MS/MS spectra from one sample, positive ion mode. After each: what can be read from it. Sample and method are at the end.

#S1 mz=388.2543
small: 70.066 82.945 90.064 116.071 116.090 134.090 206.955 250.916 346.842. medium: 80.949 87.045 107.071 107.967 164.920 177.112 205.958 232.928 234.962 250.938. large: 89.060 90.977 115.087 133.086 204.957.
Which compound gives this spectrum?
Likely Octaethylene glycol, OCCOCCOCCOCCOCCOCCOCCOCCO (C16H34O9, [M+NH4]+). Some main peaks are unassigned, so the spectrum may be mixed. Eluted at 1244 s.

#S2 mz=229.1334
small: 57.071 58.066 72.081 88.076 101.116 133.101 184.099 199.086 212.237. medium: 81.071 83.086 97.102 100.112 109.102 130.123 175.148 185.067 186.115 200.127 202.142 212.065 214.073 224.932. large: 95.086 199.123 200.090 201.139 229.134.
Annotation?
Neutral losses: CO to 201.139, CH2O to 199.123. Peaks explained: 201.139 C13H17N2+, 199.123 C13H15N2+. Tentative composition C14H17N2O+. Eluted at 1247 s.

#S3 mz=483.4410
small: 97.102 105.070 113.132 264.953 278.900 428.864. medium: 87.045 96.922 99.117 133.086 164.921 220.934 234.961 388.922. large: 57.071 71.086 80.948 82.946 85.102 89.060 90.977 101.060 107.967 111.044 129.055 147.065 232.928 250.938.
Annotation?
C30H59O4+; most likely C30H58O4 as [M+H]+. No structure assigned. Likely class: Fatty Acyls. Eluted at 1243 s.
Possible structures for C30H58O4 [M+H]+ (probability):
  18% bis(10-methylundecyl) hexanedioate, CC(C)CCCCCCCCCOC(=O)CCCCC(=O)OCCCCCCCCCC(C)C
  11% didodecyl hexanedioate, CCCCCCCCCCCCOC(=O)CCCCC(=O)OCCCCCCCCCCCC
  71% something else

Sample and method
Species: Mus musculus
MS platform: Q Exactive Plus
Dose: 0
Strain: Neuro-2a
Treatment: untreated control
Material: cells
Title: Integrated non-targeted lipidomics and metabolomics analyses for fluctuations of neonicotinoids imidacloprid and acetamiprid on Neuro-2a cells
